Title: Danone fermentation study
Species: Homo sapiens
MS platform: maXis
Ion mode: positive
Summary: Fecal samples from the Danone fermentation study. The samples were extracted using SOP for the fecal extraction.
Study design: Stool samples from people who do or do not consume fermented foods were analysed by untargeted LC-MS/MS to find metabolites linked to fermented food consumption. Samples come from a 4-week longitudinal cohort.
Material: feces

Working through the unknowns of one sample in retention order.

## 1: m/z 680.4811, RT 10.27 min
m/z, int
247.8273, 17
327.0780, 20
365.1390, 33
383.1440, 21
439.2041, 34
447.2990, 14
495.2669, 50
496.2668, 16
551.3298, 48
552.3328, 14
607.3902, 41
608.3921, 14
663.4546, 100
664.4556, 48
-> [M+NH4]+ of C42H63O4P; best candidate, uncertain: Tris(2,4-di-tert-butylphenyl)phosphate, CC(C)(C)c1ccc(OP(=O)(Oc2ccc(C(C)(C)C)cc2C(C)(C)C)Oc2ccc(C(C)(C)C)cc2C(C)(C)C)c(C(C)(C)C)c1.

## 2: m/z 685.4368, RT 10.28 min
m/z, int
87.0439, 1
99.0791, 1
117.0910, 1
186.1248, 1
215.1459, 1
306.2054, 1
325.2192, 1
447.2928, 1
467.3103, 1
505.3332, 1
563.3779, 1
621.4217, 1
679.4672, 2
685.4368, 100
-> Best ion formula, uncertain: C42H63NaO4P+. This ion alone may not settle the call.

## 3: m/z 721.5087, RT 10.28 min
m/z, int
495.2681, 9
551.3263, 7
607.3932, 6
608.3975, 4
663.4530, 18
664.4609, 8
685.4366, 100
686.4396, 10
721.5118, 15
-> Best ion formula, uncertain: C44H70N2O4P+. This ion alone may not settle the call. Some main peaks are unassigned, so the spectrum may be mixed.

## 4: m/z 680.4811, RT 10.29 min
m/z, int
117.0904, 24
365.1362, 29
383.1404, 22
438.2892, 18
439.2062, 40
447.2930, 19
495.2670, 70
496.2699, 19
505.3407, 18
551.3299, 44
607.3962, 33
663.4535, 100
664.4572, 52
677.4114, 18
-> Best ion formula, uncertain: C42H67NO4P+. This scan alone may not settle the call.

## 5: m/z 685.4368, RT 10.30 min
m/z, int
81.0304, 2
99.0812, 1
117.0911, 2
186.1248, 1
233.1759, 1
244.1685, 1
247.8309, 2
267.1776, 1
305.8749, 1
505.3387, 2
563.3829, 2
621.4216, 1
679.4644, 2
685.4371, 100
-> Best ion formula, uncertain: C42H63NaO4P+. This ion alone may not settle the call.

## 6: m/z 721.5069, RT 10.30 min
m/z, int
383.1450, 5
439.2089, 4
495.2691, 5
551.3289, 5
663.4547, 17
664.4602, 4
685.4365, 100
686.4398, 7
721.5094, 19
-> Best ion formula, uncertain: C44H70N2O4P+. This ion alone may not settle the call. Some main peaks are unassigned, so the spectrum may be mixed.

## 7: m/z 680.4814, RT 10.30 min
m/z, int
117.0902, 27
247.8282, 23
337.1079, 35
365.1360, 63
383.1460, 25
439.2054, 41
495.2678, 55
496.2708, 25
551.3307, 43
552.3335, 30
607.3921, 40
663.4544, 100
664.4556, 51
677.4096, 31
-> Likely Tris(2,4-di-tert-butylphenyl)phosphate, CC(C)(C)c1ccc(OP(=O)(Oc2ccc(C(C)(C)C)cc2C(C)(C)C)Oc2ccc(C(C)(C)C)cc2C(C)(C)C)c(C(C)(C)C)c1 (C42H63O4P, [M+NH4]+).

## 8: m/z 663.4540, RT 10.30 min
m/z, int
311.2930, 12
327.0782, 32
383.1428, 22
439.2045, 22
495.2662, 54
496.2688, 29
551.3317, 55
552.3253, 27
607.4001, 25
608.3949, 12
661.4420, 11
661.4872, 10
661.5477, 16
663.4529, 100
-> Likely Tris(2,4-di-tert-butylphenyl)phosphate, CC(C)(C)c1ccc(OP(=O)(Oc2ccc(C(C)(C)C)cc2C(C)(C)C)Oc2ccc(C(C)(C)C)cc2C(C)(C)C)c(C(C)(C)C)c1 (C42H63O4P, [M+H]+).

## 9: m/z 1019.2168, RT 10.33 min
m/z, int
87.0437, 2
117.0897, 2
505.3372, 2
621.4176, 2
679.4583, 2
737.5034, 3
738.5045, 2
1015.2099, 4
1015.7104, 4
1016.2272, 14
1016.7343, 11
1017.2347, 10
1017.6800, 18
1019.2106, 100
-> By mass alone: 87.0437 C4H7O2+.

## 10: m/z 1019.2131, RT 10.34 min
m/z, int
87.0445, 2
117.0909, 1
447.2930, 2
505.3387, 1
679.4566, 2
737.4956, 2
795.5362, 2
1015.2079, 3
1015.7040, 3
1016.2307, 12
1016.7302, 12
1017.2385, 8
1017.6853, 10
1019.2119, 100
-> By mass alone: 117.0909 C6H13O2+, 87.0445 C4H7O2+.

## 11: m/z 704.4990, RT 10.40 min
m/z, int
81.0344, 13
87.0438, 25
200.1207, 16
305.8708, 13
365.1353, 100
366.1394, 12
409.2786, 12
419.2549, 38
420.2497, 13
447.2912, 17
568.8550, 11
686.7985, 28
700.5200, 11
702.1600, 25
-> By mass alone: 87.0438 C4H7O2+.

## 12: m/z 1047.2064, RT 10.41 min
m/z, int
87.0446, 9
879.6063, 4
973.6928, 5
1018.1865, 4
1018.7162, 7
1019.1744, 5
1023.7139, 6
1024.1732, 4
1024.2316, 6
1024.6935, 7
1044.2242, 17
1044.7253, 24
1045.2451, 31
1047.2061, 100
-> Losses from the precursor: C2H4 to 1019.1744. By mass alone: 87.0446 C4H7O2+.

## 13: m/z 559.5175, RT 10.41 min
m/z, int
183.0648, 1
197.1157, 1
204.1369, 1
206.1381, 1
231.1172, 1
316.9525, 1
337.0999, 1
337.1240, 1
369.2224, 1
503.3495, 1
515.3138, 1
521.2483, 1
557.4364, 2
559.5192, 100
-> Ion formula C34H68N2NaO2+; adduct and structure open. This ion alone may not settle the call.

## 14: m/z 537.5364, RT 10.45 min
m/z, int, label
281.2942, 20, 
282.2803, 100, C18H36NO+
283.2835, 23, 
299.3062, 16, C18H39N2O+
300.3066, 4, 
537.5367, 48, C34H69N2O2+ precursor
-> [M+H]+ of C34H68N2O2; a weak lead is N-[2-(hexadecanoylamino)ethyl]hexadecanamide, CCCCCCCCCCCCCCCC(=O)NCCNC(=O)CCCCCCCCCCCCCCC or something close to it. Class: Fatty Acyls.
Candidates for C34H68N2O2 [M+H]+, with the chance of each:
- N-[2-(hexadecanoylamino)ethyl]hexadecanamide, CCCCCCCCCCCCCCCC(=O)NCCNC(=O)CCCCCCCCCCCCCCC, p=0.68
- something else, p=0.32

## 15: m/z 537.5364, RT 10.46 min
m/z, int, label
281.2927, 13, 
282.2799, 100, C18H36NO+
283.2841, 18, 
299.3062, 16, C18H39N2O+
537.5356, 57, C34H69N2O2+ precursor
-> [M+H]+ of C34H68N2O2; a weak lead is N-[2-(hexadecanoylamino)ethyl]hexadecanamide, CCCCCCCCCCCCCCCC(=O)NCCNC(=O)CCCCCCCCCCCCCCC or something close to it.
Candidates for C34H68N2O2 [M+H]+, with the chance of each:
- N-[2-(hexadecanoylamino)ethyl]hexadecanamide, CCCCCCCCCCCCCCCC(=O)NCCNC(=O)CCCCCCCCCCCCCCC, p=0.68
- something else, p=0.32

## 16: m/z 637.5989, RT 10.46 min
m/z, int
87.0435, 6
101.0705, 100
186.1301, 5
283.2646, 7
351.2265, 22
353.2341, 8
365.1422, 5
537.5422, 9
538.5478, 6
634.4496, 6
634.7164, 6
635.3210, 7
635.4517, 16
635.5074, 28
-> Likely inorganic or metal-containing ion. This scan alone may not settle the call.

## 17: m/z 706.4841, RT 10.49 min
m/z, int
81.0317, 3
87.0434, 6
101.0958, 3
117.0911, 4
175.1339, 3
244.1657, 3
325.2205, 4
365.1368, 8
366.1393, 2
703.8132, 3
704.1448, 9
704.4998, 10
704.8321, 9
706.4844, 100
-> By mass alone: 117.0911 C6H13O2+.

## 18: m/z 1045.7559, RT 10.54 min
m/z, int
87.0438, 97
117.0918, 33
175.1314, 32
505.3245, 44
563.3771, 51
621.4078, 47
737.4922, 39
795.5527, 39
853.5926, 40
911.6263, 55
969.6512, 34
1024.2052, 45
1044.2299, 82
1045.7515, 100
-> By mass alone: 117.0918 C6H13O2+, 87.0438 C4H7O2+.

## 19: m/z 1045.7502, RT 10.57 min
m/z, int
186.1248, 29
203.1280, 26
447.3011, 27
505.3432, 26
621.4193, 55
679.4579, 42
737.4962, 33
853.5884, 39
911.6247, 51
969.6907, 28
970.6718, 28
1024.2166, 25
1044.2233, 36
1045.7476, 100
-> Unknown.

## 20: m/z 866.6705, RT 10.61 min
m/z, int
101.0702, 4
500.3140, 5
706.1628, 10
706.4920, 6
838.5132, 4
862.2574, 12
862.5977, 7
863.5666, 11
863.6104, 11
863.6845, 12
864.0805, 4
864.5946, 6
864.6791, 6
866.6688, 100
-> Best ion formula, uncertain: C48H93NNaO10+. This ion alone may not settle the call.

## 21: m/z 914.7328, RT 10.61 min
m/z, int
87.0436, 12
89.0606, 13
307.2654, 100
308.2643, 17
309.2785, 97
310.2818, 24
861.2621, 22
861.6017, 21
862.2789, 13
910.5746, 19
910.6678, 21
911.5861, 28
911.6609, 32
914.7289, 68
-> By mass alone: 87.0436 C4H7O2+.

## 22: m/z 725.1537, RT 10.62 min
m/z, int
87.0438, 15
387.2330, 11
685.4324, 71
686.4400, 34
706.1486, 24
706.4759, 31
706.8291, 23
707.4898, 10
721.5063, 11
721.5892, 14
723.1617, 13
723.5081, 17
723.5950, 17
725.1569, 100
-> By mass alone: 87.0438 C4H7O2+.

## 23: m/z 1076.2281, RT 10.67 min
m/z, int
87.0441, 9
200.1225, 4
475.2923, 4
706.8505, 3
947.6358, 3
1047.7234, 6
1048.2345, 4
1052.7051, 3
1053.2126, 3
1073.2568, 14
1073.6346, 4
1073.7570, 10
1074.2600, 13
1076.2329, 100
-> Losses from the precursor: CO to 1048.2345. By mass alone: 87.0441 C4H7O2+.

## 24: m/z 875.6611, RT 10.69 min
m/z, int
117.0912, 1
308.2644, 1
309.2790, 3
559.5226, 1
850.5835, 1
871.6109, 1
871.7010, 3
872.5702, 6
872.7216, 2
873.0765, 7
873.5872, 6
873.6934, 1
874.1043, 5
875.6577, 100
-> By mass alone: 117.0912 C6H13O2+.

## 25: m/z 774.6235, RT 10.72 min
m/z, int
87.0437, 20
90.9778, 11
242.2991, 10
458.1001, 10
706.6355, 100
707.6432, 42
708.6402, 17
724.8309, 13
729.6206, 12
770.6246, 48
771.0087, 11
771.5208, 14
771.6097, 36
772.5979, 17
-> By mass alone: 87.0437 C4H7O2+.

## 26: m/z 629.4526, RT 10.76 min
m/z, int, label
123.0410, 5, C2H7N2O4+
135.1133, 5, C5H15N2O2+
149.1383, 5, 
224.9109, 6, 
233.0773, 72, C8H13N2O6+
233.1966, 6, 
369.3202, 5, 
411.0796, 5, 
559.5236, 5, 
571.4244, 5, 
585.4084, 9, 
591.4916, 7, 
627.1192, 5, 
629.4496, 100, C37H61N2O6+ precursor
-> Best ion formula, uncertain: C37H61N2O6+. This scan alone may not settle the call.

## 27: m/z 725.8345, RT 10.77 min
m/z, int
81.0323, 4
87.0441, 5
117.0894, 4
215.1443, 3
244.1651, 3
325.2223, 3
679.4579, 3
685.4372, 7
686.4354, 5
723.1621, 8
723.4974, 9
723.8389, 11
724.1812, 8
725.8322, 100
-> By mass alone: 87.0441 C4H7O2+.

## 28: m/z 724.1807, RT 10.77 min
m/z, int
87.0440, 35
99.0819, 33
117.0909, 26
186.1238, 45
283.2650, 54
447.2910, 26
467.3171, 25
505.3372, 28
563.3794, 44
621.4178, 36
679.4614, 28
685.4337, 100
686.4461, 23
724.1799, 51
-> By mass alone: 117.0909 C6H13O2+, 87.0440 C4H7O2+.

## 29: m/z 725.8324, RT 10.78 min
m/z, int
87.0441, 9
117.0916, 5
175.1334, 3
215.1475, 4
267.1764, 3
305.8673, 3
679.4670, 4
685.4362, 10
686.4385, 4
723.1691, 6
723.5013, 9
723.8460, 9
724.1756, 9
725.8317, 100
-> By mass alone: 117.0916 C6H13O2+, 87.0441 C4H7O2+.
